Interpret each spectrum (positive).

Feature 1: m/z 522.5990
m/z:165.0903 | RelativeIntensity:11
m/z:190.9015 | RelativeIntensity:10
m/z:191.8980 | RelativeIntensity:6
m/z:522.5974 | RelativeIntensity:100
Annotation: Tentative composition C36H76N+. Retention 10.7 min.

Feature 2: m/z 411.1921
m/z:117.0330 | RelativeIntensity:5 | label:C8H5O+
m/z:119.0480 | RelativeIntensity:4
m/z:145.0282 | RelativeIntensity:36 | label:C9H5O2+
m/z:147.0443 | RelativeIntensity:42 | label:C9H7O2+ coumaroyl acylium
m/z:148.0481 | RelativeIntensity:4
m/z:149.0598 | RelativeIntensity:7 | label:C9H9O2+
m/z:177.0545 | RelativeIntensity:100 | label:C10H9O3+ feruloyl acylium
m/z:178.0561 | RelativeIntensity:11
m/z:235.1436 | RelativeIntensity:9 | label:C13H19N2O2+
m/z:265.1540 | RelativeIntensity:5 | label:C14H21N2O3+
Annotation: Likely COc1cc(C=CC(=O)NCCCCNC(=O)C=Cc2ccc(O)cc2)ccc1O (C23H26N2O5, [M+H]+). Class: Cinnamic acids and derivatives. Estimated probability 0.73. Retention 4.5 min.
Ranked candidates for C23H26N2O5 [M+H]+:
- COc1cc(C=CC(=O)NCCCCNC(=O)C=Cc2ccc(O)cc2)ccc1O (0.73)
- Coumaroyl feruloylputrescine, COc1cc(C=CC(=O)N(CCCCN)C(=O)C=Cc2ccc(O)cc2)ccc1O (0.04)
- other (0.23)

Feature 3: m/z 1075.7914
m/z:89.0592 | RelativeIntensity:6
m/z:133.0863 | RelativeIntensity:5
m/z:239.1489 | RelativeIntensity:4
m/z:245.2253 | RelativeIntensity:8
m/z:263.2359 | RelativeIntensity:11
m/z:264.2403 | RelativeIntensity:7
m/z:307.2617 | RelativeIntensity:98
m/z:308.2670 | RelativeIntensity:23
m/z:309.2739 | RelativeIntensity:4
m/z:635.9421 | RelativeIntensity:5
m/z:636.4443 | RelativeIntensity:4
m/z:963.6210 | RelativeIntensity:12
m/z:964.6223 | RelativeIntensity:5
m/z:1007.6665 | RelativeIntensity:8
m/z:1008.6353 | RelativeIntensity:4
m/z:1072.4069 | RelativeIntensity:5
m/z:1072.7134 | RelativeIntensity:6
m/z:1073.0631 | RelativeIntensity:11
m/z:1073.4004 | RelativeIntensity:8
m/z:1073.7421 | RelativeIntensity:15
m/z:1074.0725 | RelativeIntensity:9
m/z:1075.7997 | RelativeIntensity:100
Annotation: Fragments with one fitting formula: 133.0863 C6H13O3+, 89.0592 C4H9O2+. Retention 12.6 min.

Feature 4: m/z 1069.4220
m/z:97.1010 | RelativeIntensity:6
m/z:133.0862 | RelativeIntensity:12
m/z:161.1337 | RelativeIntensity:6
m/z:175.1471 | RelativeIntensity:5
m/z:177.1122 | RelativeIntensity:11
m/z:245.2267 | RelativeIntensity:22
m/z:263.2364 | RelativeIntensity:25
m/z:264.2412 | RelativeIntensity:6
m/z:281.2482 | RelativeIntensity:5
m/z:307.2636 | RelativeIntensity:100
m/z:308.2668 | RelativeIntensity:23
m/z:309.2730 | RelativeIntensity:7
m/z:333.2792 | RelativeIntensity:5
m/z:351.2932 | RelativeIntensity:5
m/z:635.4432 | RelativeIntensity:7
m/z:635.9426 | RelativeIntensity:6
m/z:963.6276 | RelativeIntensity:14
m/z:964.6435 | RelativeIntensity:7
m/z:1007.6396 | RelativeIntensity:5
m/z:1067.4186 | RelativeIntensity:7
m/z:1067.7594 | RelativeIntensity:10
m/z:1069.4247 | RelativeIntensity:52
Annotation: Fragments with one fitting formula: 133.0862 C6H13O3+, 97.1010 C7H13+. Retention 12.5 min.

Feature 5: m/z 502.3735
m/z:89.0583 | RelativeIntensity:18
m/z:121.0653 | RelativeIntensity:100 | label:C8H9O+
m/z:133.0862 | RelativeIntensity:20
m/z:147.0850 | RelativeIntensity:18
m/z:165.0906 | RelativeIntensity:49 | label:C10H13O2+
m/z:177.1083 | RelativeIntensity:16
m/z:203.0510 | RelativeIntensity:21
m/z:247.2063 | RelativeIntensity:82 | label:C17H27O+
m/z:248.2096 | RelativeIntensity:18
m/z:291.2280 | RelativeIntensity:62
m/z:359.2038 | RelativeIntensity:40
m/z:485.3459 | RelativeIntensity:25 | label:C27H49O7+
Annotation: [M+NH4]+ of C27H48O7; a weak lead is CCCCCCCCCc1ccc(OCCOCCOCCOCCOCCOCCO)cc1 or something close to it. Class: Benzene and substituted derivatives. Estimated probability 0.51. Retention 7.7 min.
Ranked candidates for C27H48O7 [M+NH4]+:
- CCCCCCCCCc1ccc(OCCOCCOCCOCCOCCOCCO)cc1 (0.37)
- CCCCCCC(C)(C)c1ccc(OCCOCCOCCOCCOCCOCCO)cc1 (0.29)
- CCC(C)CCC(CC)c1ccc(OCCOCCOCCOCCOCCOCCO)cc1 (0.04)
- other (0.30)

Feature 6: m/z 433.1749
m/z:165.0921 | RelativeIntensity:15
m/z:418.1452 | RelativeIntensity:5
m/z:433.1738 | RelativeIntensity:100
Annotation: The ion is C23H26N2NaO5+. This ion alone may not settle the call. Retention 4.5 min.

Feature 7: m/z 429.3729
m/z:135.0802 | RelativeIntensity:3
m/z:137.0964 | RelativeIntensity:5 | label:C9H13O+
m/z:149.0965 | RelativeIntensity:7 | label:C10H13O+
m/z:151.0751 | RelativeIntensity:3
m/z:163.1130 | RelativeIntensity:10
m/z:164.0837 | RelativeIntensity:14 | label:C10H12O2+•
m/z:165.0911 | RelativeIntensity:100 | label:C10H13O2+
m/z:166.0943 | RelativeIntensity:9
m/z:167.0707 | RelativeIntensity:4
m/z:175.1118 | RelativeIntensity:3
m/z:177.0920 | RelativeIntensity:12
m/z:191.1069 | RelativeIntensity:9 | label:C12H15O2+
m/z:205.1218 | RelativeIntensity:16 | label:C13H17O2+
m/z:206.1249 | RelativeIntensity:3
m/z:219.1376 | RelativeIntensity:6 | label:C14H19O2+
m/z:233.1520 | RelativeIntensity:3
m/z:429.3727 | RelativeIntensity:10 | label:C29H49O2+ (precursor)
Annotation: Ion C29H49O2+, likely [M+H]+ of C29H48O2; structure open. Estimated probability 0.74. Retention 10.1 min.
Ranked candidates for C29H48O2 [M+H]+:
- C=C(C)CCCC(C)CCCC(C)CCCC1(C)CCc2c(C)c(O)c(C)c(C)c2O1 (0.30)
- C=C(C)C(CCC(C)CCCC(C)C)CCC1(C)CCc2c(C)c(O)c(C)c(C)c2O1 (0.03)
- other (0.67)

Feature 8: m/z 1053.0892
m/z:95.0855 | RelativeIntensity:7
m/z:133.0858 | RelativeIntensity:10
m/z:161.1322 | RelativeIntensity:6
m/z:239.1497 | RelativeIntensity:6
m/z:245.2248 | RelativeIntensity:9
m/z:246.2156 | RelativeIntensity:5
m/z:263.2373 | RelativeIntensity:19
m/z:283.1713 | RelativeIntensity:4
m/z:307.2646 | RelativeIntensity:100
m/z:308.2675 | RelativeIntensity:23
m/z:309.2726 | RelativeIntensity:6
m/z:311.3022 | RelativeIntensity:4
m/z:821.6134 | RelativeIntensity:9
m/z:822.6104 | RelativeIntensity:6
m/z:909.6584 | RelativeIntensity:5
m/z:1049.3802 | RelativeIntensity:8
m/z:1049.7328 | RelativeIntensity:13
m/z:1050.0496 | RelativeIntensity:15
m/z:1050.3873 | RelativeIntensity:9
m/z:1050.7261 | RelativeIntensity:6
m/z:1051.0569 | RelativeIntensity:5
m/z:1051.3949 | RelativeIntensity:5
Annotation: Fragments with one fitting formula: 161.1322 C12H17+, 95.0855 C7H11+. Retention 12.2 min.

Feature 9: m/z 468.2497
m/z:129.1388 | RelativeIntensity:3
m/z:145.0286 | RelativeIntensity:23 | label:C9H5O2+
m/z:146.0321 | RelativeIntensity:4
m/z:146.1660 | RelativeIntensity:3
m/z:147.0439 | RelativeIntensity:43 | label:C9H7O2+
m/z:148.0454 | RelativeIntensity:3
m/z:177.0546 | RelativeIntensity:100 | label:C10H9O3+
m/z:178.0568 | RelativeIntensity:11
m/z:204.1017 | RelativeIntensity:40 | label:C12H14NO2+
m/z:205.1049 | RelativeIntensity:4
m/z:221.1306 | RelativeIntensity:5
m/z:234.1124 | RelativeIntensity:29 | label:C13H16NO3+
m/z:235.1141 | RelativeIntensity:6
m/z:248.1266 | RelativeIntensity:4
m/z:275.1745 | RelativeIntensity:11 | label:C16H23N2O2+
m/z:292.2014 | RelativeIntensity:31 | label:C16H26N3O2+
m/z:293.2048 | RelativeIntensity:5
m/z:304.1991 | RelativeIntensity:5
m/z:305.1886 | RelativeIntensity:8 | label:C22H25O+
m/z:322.2134 | RelativeIntensity:22
m/z:323.2186 | RelativeIntensity:5
m/z:468.2495 | RelativeIntensity:16 | label:C26H34N3O5+ (precursor)
Annotation: [M+H]+ of C26H33N3O5; a weak lead is COc1cc(C=CC(=O)NCCCCN(CCCN)C(=O)C=Cc2ccc(O)cc2)ccc1O or something close to it. Class: Cinnamic acids and derivatives. Estimated probability 0.53. Retention 3.9 min.
Ranked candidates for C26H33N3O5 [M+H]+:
- COc1cc(C=CC(=O)NCCCCN(CCCN)C(=O)C=Cc2ccc(O)cc2)ccc1O (0.12)
- COc1cc(C=CC(=O)NCCCCNCCCNC(=O)C=Cc2ccc(O)cc2)ccc1O (0.11)
- COc1cc(C=CC(=O)N(CCCCN)CCCNC(=O)C=Cc2ccc(O)cc2)ccc1O (0.10)
- COc1cc(C=CC(=O)NCCCNCCCCNC(=O)C=Cc2ccc(O)cc2)ccc1O (0.05)
- other (0.62)

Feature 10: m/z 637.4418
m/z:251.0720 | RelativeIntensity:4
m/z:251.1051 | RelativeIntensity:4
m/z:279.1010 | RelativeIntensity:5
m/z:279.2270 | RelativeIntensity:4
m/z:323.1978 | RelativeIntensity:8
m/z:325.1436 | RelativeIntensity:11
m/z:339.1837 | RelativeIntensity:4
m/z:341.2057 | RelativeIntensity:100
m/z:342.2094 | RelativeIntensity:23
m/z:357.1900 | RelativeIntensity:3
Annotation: Formula candidates: C35H61N2O8+ (score 0.15, explains 97%). Retention 7.1 min.

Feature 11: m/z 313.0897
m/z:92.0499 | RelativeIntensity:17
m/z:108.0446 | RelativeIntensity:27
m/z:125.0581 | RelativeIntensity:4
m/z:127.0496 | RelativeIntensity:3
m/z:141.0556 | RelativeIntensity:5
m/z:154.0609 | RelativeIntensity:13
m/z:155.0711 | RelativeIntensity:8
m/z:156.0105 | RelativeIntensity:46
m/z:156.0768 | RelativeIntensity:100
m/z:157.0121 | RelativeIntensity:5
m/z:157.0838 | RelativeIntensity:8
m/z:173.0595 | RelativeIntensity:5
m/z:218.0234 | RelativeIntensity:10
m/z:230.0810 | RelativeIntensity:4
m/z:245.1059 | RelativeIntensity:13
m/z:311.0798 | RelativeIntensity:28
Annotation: Fragments with one fitting formula: 108.0446 C6H6NO+, 92.0499 C6H6N+. Retention 4.3 min.

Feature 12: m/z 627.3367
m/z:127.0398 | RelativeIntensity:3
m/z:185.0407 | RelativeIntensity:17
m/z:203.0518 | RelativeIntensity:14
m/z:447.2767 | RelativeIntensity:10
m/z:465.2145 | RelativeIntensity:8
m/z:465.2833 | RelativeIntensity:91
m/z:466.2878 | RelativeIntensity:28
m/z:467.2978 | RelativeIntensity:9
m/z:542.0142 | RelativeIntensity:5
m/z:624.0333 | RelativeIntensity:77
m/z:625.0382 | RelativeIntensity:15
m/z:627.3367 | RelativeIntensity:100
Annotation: Ion C30H52NaO12+, likely [M+Na]+ of C30H52O12; structure open. Retention 6.9 min.

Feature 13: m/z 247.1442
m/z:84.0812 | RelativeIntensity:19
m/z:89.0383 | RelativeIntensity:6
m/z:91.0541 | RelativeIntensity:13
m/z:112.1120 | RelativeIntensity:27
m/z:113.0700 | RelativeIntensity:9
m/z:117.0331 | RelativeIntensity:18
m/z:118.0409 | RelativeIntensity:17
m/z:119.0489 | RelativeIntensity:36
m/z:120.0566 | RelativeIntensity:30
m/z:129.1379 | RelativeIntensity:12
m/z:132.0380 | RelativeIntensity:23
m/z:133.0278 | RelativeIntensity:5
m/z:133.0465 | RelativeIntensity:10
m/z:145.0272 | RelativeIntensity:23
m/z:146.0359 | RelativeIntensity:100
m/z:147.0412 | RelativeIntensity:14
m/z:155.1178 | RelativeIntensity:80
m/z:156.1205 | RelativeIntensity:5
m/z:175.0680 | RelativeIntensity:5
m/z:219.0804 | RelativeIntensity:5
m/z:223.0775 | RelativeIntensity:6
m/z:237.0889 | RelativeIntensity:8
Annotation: Formula candidates: C14H19N2O2+ (score 0.61, explains 72%). Assuming C14H19N2O2+: fragments: 155.1178 C8H15N2O+, 133.0278 C8H5O2+, 119.0489 C8H7O+, 117.0331 C8H5O+, 113.0700 C5H9N2O+, 112.1120 C7H14N+, 91.0541 C7H7+, 89.0383 C7H5+, 84.0812 C5H10N+. Retention 3.5 min.

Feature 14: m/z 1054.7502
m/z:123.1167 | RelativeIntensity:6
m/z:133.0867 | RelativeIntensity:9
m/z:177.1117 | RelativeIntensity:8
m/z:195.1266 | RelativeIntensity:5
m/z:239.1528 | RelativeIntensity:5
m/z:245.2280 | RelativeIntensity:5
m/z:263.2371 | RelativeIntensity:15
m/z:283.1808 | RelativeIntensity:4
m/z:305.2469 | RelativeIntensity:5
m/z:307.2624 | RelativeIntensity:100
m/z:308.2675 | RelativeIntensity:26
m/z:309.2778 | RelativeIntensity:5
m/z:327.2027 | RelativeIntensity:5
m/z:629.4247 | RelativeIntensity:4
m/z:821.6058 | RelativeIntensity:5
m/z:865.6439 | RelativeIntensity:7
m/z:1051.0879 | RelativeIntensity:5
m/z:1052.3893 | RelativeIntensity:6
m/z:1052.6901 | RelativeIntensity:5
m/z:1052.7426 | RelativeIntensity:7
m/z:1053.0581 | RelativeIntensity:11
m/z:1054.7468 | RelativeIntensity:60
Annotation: Fragments with one fitting formula: 133.0867 C6H13O3+, 123.1167 C9H15+. Retention 12.3 min.

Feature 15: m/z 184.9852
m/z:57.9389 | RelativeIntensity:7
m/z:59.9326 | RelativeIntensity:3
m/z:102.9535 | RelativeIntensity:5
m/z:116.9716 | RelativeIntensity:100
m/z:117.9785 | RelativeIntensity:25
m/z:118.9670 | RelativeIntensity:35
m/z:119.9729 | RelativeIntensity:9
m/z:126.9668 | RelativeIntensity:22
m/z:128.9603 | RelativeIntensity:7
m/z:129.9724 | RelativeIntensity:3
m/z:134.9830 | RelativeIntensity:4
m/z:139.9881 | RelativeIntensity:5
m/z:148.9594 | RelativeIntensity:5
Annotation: Likely inorganic or metal-containing ion. Estimated probability 0.80. Retention 12.1 min.

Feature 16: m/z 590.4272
m/z:71.0868 | RelativeIntensity:7
m/z:85.0995 | RelativeIntensity:17
m/z:89.0591 | RelativeIntensity:26
m/z:121.0645 | RelativeIntensity:27 | label:C8H9O+
m/z:133.0854 | RelativeIntensity:66
m/z:147.0804 | RelativeIntensity:22 | label:C10H11O+
m/z:163.1108 | RelativeIntensity:8 | label:C11H15O+
m/z:165.0909 | RelativeIntensity:30 | label:C10H13O2+
m/z:167.1062 | RelativeIntensity:10 | label:C10H15O2+
m/z:177.1107 | RelativeIntensity:39
m/z:191.1026 | RelativeIntensity:7
m/z:209.1153 | RelativeIntensity:17
m/z:247.2066 | RelativeIntensity:80 | label:C17H27O+
m/z:248.2062 | RelativeIntensity:14
m/z:291.2323 | RelativeIntensity:100 | label:C19H31O2+
m/z:292.2353 | RelativeIntensity:14
m/z:447.2614 | RelativeIntensity:25
m/z:448.2537 | RelativeIntensity:7 | label:C21H38NO9+
m/z:573.4018 | RelativeIntensity:27 | label:C31H57O9+
m/z:574.3998 | RelativeIntensity:17
m/z:590.4261 | RelativeIntensity:16 | label:C31H60NO9+ (precursor)
Annotation: [M+NH4]+ of C31H56O9; a weak lead is CCCCCCCCCc1ccc(OCCOCCOCCOCCOCCOCCOCCOCCO)cc1 or something close to it. Class: Benzene and substituted derivatives. Estimated probability 0.52. Retention 7.6 min.
Ranked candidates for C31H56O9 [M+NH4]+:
- CCCCCCC(C)(C)c1ccc(OCCOCCOCCOCCOCCOCCOCCOCCO)cc1 (0.19)
- CCCCCCCCCc1ccc(OCCOCCOCCOCCOCCOCCOCCOCCO)cc1 (0.19)
- other (0.62)

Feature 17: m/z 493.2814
m/z:98.0966 | RelativeIntensity:3 | label:C6H12N+
m/z:112.1122 | RelativeIntensity:4 | label:C7H14N+
m/z:119.0485 | RelativeIntensity:6 | label:C8H7O+
m/z:120.0562 | RelativeIntensity:4 | label:C6H6N3+
m/z:129.1387 | RelativeIntensity:4 | label:C7H17N2+
m/z:155.1179 | RelativeIntensity:20 | label:C8H15N2O+
m/z:212.1755 | RelativeIntensity:3 | label:C11H22N3O+
m/z:214.1911 | RelativeIntensity:6 | label:C11H24N3O+
m/z:229.2021 | RelativeIntensity:17 | label:C11H25N4O+
m/z:230.2047 | RelativeIntensity:3
m/z:251.0705 | RelativeIntensity:19 | label:C16H11O3+
m/z:252.0732 | RelativeIntensity:4
m/z:265.0858 | RelativeIntensity:70 | label:C17H13O3+
m/z:266.0894 | RelativeIntensity:13
m/z:322.1439 | RelativeIntensity:5 | label:C20H20NO3+
m/z:348.1590 | RelativeIntensity:3
m/z:419.1966 | RelativeIntensity:5 | label:C25H27N2O4+
m/z:450.2386 | RelativeIntensity:5 | label:C26H32N3O4+
m/z:464.2549 | RelativeIntensity:12 | label:C27H34N3O4+
m/z:465.2580 | RelativeIntensity:4
m/z:476.2548 | RelativeIntensity:6 | label:C28H34N3O4+
m/z:493.2813 | RelativeIntensity:100 | label:C28H37N4O4+ (precursor)
Annotation: [M+H]+ of C28H36N4O4; a weak lead is O=C1C2c3cc(ccc3OC2c2ccc(O)cc2)C2CC(O)=NCCCN1CCCCNCCCN2 or something close to it. Estimated probability 0.51. Retention 3.5 min.
Ranked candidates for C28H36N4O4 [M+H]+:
- O=C1C2c3cc(ccc3OC2c2ccc(O)cc2)C2CC(O)=NCCCN1CCCCNCCCN2 (0.35)
- O=C1CC2NCCCNCCCCN(CCCN1)C(=O)C=Cc1ccc(O)c(c1)Oc1ccc2cc1 (0.12)
- O=C1CC2NCCCNCCCCN(CCCN1)C(=O)C1c3c(cccc32)OC1c1ccc(O)cc1 (0.11)
- O=C1CC2NCCCCNCCCN(CCCN1)C(=O)C1c3cc2ccc3OC1c1ccc(O)cc1 (0.06)
- other (0.36)

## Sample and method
Source given for the study: food metagenome
Instrument: maXis
Study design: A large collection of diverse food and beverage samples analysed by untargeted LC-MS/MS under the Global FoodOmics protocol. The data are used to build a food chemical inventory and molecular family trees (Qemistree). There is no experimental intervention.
Sample metadata: method: dilution 5x; material: Polenta corn grits
Project: GFOP - subsets - Qemistree
Keywords: food, global foodomics
Accession: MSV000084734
